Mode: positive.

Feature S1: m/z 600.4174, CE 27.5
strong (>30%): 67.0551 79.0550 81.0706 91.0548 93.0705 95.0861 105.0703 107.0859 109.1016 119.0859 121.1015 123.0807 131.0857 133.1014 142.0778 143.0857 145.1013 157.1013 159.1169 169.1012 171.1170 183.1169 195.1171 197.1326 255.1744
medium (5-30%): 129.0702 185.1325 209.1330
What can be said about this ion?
Low-mass fragments fit 171.1170 C13H15+, 169.1012 C13H13+, 159.1169 C12H15+, 157.1013 C12H13+, 145.1013 C11H13+, 143.0857 C11H11+, 133.1014 C10H13+, 131.0857 C10H11+, 129.0702 C10H9+, 123.0807 C8H11O+, 121.1015 C9H13+, 119.0859 C9H11+, 109.1016 C8H13+, 107.0859 C8H11+, 105.0703 C8H9+, 95.0861 C7H11+, 93.0705 C7H9+, 91.0548 C7H7+. Formula candidates: C36H59NO4P+ 0.11. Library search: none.

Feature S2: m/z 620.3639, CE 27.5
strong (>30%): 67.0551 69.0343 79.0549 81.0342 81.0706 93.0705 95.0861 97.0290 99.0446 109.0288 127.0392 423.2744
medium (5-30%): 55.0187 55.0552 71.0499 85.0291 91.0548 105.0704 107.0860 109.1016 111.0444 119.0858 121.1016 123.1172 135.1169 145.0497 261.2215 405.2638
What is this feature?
Tentatively CCC=CCC=CCC=CCCCCCCCC(=O)OCC1OC(CO)(OC2OC(CO)C(O)C(O)C2O)C(O)C1O or a related isomer (C30H50O12, [M+NH4]+). Estimated probability 0.51.
Structure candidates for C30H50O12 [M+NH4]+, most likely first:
CCC=CCC=CCC=CCCCCCCCC(=O)OCC1OC(CO)(OC2OC(CO)C(O)C(O)C2O)C(O)C1O, p=0.08
CCC=CCC=CCC=CCCCCCCCC(=O)OCC1OC(OC2(CO)OC(CO)C(O)C2O)C(O)C(O)C1O, p=0.07
CCC=CCC=CCC=CCCCCCCCC(=O)OCC1(OC2OC(CO)C(O)C(O)C2O)OC(CO)C(O)C1O, p=0.07
something else, p=0.78
Peak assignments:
m/z 423.2744 C24H39O6+
m/z 261.2215 C18H29O+
m/z 145.0497 C6H9O4+
m/z 135.1169 C10H15+
m/z 127.0392 C6H7O3+
m/z 123.1172 C9H15+
m/z 121.1016 C9H13+
m/z 119.0858 C9H11+
m/z 111.0444 C6H7O2+
m/z 109.1016 C8H13+
m/z 109.0288 C6H5O2+
m/z 107.0860 C8H11+
m/z 105.0704 C8H9+
m/z 99.0446 C5H7O2+
m/z 97.0290 C5H5O2+
m/z 95.0861 C7H11+
m/z 93.0705 C7H9+
m/z 91.0548 C7H7+
m/z 85.0291 C4H5O2+
m/z 81.0706 C6H9+
m/z 81.0342 C5H5O+
m/z 79.0549 C6H7+
m/z 71.0499 C4H7O+
m/z 69.0343 C4H5O+
m/z 67.0551 C5H7+
m/z 55.0552 C4H7+
m/z 55.0187 C3H3O+

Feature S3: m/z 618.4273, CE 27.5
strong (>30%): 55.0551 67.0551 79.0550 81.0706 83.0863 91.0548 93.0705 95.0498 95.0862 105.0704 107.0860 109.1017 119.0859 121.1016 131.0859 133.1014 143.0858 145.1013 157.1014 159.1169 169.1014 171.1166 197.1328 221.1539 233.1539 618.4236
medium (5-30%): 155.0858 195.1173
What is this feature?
Low-mass fragments fit 169.1014 C13H13+, 159.1169 C12H15+, 157.1014 C12H13+, 155.0858 C12H11+, 145.1013 C11H13+, 143.0858 C11H11+, 133.1014 C10H13+, 131.0859 C10H11+, 121.1016 C9H13+, 119.0859 C9H11+, 109.1017 C8H13+, 107.0860 C8H11+, 105.0704 C8H9+, 95.0862 C7H11+, 95.0498 C6H7O+, 93.0705 C7H9+, 91.0548 C7H7+. No confident formula. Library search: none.

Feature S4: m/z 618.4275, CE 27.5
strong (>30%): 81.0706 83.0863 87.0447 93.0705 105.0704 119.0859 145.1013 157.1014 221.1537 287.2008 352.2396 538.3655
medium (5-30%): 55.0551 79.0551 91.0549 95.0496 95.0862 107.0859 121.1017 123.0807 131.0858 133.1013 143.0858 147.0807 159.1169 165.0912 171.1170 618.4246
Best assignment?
Low-mass fragments fit 171.1170 C13H15+, 159.1169 C12H15+, 157.1014 C12H13+, 145.1013 C11H13+, 143.0858 C11H11+, 133.1013 C10H13+, 131.0858 C10H11+, 123.0807 C8H11O+, 121.1017 C9H13+, 119.0859 C9H11+, 107.0859 C8H11+, 105.0704 C8H9+, 95.0862 C7H11+, 95.0496 C6H7O+, 93.0705 C7H9+, 91.0549 C7H7+, 87.0447 C4H7O2+. No confident formula. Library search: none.

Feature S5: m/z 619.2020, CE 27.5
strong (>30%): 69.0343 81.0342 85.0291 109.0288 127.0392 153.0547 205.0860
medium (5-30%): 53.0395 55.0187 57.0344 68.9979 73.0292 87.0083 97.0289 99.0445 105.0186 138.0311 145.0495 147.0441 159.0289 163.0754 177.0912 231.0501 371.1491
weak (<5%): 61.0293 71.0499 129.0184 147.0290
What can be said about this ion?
Ion C30H35O14+, likely [M+H]+ of C30H34O14; structure open. Estimated probability 0.78.
Peak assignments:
m/z 371.1491 C21H23O6+
m/z 231.0501 C9H11O7+
m/z 205.0860 C12H13O3+
m/z 177.0912 C11H13O2+
m/z 163.0754 C10H11O2+
m/z 159.0289 C6H7O5+
m/z 153.0547 C8H9O3+
m/z 147.0441 C9H7O2+
m/z 147.0290 C5H7O5+
m/z 145.0495 C6H9O4+
m/z 129.0184 C5H5O4+
m/z 127.0392 C6H7O3+
m/z 109.0288 C6H5O2+
m/z 105.0186 C3H5O4+
m/z 99.0445 C5H7O2+
m/z 97.0289 C5H5O2+
m/z 87.0083 C3H3O3+
m/z 85.0291 C4H5O2+
m/z 81.0342 C5H5O+
m/z 73.0292 C3H5O2+
m/z 71.0499 C4H7O+
m/z 69.0343 C4H5O+
m/z 68.9979 C3HO2+
m/z 61.0293 C2H5O2+
m/z 57.0344 C3H5O+
m/z 55.0187 C3H3O+
m/z 53.0395 C4H5+

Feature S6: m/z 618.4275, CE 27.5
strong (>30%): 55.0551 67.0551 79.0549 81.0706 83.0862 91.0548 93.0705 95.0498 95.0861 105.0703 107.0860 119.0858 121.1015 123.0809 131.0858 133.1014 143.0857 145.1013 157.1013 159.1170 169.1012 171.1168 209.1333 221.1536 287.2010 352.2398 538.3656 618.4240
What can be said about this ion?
Low-mass fragments fit 169.1012 C13H13+, 159.1170 C12H15+, 157.1013 C12H13+, 145.1013 C11H13+, 143.0857 C11H11+, 133.1014 C10H13+, 131.0858 C10H11+, 123.0809 C8H11O+, 121.1015 C9H13+, 119.0858 C9H11+, 107.0860 C8H11+, 105.0703 C8H9+, 95.0861 C7H11+, 95.0498 C6H7O+, 93.0705 C7H9+, 91.0548 C7H7+, 83.0862 C6H11+. No confident formula. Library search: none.

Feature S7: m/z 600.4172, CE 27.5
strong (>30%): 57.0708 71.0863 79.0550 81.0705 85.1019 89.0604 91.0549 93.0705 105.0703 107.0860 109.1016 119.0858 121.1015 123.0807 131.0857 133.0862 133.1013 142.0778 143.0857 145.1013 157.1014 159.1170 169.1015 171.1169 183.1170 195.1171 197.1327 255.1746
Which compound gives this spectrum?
Low-mass fragments fit 171.1169 C13H15+, 169.1015 C13H13+, 159.1170 C12H15+, 157.1014 C12H13+, 145.1013 C11H13+, 143.0857 C11H11+, 133.1013 C10H13+, 133.0862 C6H13O3+, 131.0857 C10H11+, 123.0807 C8H11O+, 121.1015 C9H13+, 119.0858 C9H11+, 109.1016 C8H13+, 107.0860 C8H11+, 105.0703 C8H9+, 93.0705 C7H9+, 91.0549 C7H7+, 89.0604 C4H9O2+, 85.1019 C6H13+, 81.0705 C6H9+. No confident formula. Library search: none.

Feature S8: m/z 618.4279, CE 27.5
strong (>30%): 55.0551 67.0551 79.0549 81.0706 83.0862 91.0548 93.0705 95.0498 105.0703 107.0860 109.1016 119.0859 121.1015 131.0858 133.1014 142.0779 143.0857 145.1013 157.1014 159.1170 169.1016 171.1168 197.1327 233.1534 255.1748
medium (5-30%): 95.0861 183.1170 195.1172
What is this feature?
Low-mass fragments fit 169.1016 C13H13+, 159.1170 C12H15+, 157.1014 C12H13+, 145.1013 C11H13+, 143.0857 C11H11+, 133.1014 C10H13+, 131.0858 C10H11+, 121.1015 C9H13+, 119.0859 C9H11+, 109.1016 C8H13+, 107.0860 C8H11+, 105.0703 C8H9+, 95.0861 C7H11+, 95.0498 C6H7O+, 93.0705 C7H9+, 91.0548 C7H7+, 79.0549 C6H7+. No confident formula. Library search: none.

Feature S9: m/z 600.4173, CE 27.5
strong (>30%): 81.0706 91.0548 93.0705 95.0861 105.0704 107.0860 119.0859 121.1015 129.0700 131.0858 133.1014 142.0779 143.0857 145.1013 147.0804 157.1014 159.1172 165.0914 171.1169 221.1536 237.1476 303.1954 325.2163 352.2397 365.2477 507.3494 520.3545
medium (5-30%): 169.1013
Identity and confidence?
Low-mass fragments fit 171.1169 C13H15+, 169.1013 C13H13+, 165.0914 C10H13O2+, 159.1172 C12H15+, 157.1014 C12H13+, 147.0804 C10H11O+, 145.1013 C11H13+, 143.0857 C11H11+, 133.1014 C10H13+, 131.0858 C10H11+, 129.0700 C10H9+, 121.1015 C9H13+, 119.0859 C9H11+, 107.0860 C8H11+, 105.0704 C8H9+, 95.0861 C7H11+, 93.0705 C7H9+, 91.0548 C7H7+. No confident formula. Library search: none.

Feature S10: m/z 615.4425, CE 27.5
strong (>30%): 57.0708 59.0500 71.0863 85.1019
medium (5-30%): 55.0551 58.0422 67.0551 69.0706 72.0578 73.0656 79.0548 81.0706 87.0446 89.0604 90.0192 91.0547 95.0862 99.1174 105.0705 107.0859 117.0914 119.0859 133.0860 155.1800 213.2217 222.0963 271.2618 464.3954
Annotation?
Low-mass fragments fit 155.1800 C11H23+, 133.0860 C6H13O3+, 119.0859 C9H11+, 117.0914 C6H13O2+, 107.0859 C8H11+, 105.0705 C8H9+, 99.1174 C7H15+, 95.0862 C7H11+, 91.0547 C7H7+, 89.0604 C4H9O2+, 87.0446 C4H7O2+, 85.1019 C6H13+, 79.0548 C6H7+. No confident formula. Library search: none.

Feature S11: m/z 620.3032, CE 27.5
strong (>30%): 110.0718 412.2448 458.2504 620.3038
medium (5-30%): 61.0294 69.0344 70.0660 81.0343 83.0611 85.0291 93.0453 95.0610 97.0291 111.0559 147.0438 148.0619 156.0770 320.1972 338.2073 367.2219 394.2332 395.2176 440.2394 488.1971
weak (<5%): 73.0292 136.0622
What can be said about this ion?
Neutral losses: C6H10O5 to 458.2504. Low-mass fragments fit 156.0770 C6H10N3O2+, 148.0619 C6H6N5+, 111.0559 C5H7N2O+, 110.0718 C5H8N3+, 97.0291 C5H5O2+, 95.0610 C5H7N2+, 93.0453 C5H5N2+, 85.0291 C4H5O2+. No confident formula. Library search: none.

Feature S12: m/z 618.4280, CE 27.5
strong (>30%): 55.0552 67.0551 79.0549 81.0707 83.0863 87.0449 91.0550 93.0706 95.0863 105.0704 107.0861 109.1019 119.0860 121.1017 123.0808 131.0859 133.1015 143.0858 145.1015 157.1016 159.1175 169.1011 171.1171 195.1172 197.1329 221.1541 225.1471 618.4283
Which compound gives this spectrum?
Low-mass fragments fit 171.1171 C13H15+, 159.1175 C12H15+, 157.1016 C12H13+, 145.1015 C11H13+, 143.0858 C11H11+, 133.1015 C10H13+, 131.0859 C10H11+, 123.0808 C8H11O+, 121.1017 C9H13+, 119.0860 C9H11+, 109.1019 C8H13+, 107.0861 C8H11+, 105.0704 C8H9+. Formula candidates: C36H61NO5P+ 0.10. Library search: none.

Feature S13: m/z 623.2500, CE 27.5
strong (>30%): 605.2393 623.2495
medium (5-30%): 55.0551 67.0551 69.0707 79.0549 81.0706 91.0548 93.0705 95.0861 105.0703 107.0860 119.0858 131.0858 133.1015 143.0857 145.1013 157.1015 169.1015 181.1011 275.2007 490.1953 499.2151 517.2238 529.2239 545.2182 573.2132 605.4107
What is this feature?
Formula candidates: C34H39O11+ 0.68. If right, neutral C34H38O11, [M+H]+. If C34H39O11+: fragment formulas: 605.2393 C34H37O10+, 573.2132 C33H33O9+, 545.2182 C32H33O8+, 529.2239 C32H33O7+, 517.2238 C31H33O7+, 275.2007 C18H27O2+, 181.1011 C14H13+, 169.1015 C13H13+, 157.1015 C12H13+, 145.1013 C11H13+, 143.0857 C11H11+, 133.1015 C10H13+, 131.0858 C10H11+, 119.0858 C9H11+, 107.0860 C8H11+, 105.0703 C8H9+, 95.0861 C7H11+, 93.0705 C7H9+, 91.0548 C7H7+, 81.0706 C6H9+, 79.0549 C6H7+, 69.0707 C5H9+, 67.0551 C5H7+, 55.0551 C4H7+. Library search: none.

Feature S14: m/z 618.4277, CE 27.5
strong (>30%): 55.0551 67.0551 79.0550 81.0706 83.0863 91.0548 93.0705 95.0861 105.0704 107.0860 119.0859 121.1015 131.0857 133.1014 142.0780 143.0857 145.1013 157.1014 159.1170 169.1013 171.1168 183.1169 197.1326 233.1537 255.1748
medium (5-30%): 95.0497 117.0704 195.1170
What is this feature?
Low-mass fragments fit 171.1168 C13H15+, 169.1013 C13H13+, 159.1170 C12H15+, 157.1014 C12H13+, 145.1013 C11H13+, 143.0857 C11H11+, 133.1014 C10H13+, 131.0857 C10H11+, 121.1015 C9H13+, 119.0859 C9H11+, 117.0704 C9H9+, 107.0860 C8H11+, 105.0704 C8H9+, 95.0861 C7H11+, 95.0497 C6H7O+, 93.0705 C7H9+, 91.0548 C7H7+. No confident formula. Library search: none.

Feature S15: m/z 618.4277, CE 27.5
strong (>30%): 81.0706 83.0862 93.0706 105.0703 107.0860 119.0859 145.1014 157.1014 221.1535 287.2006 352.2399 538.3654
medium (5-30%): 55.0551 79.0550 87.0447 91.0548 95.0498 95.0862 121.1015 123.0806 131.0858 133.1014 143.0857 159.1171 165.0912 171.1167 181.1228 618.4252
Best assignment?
Low-mass fragments fit 159.1171 C12H15+, 157.1014 C12H13+, 145.1014 C11H13+, 143.0857 C11H11+, 133.1014 C10H13+, 131.0858 C10H11+, 123.0806 C8H11O+, 121.1015 C9H13+, 119.0859 C9H11+, 107.0860 C8H11+, 105.0703 C8H9+, 95.0862 C7H11+, 95.0498 C6H7O+, 93.0706 C7H9+, 91.0548 C7H7+, 87.0447 C4H7O2+, 83.0862 C6H11+. No confident formula. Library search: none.

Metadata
Organism listed for the study: Pterocarpus macrocarpus
Mass spectrometer: Q Exactive
Study: Reference metabolome of Pterocarpus macrocarpus, several tissues, redundant spectra removed
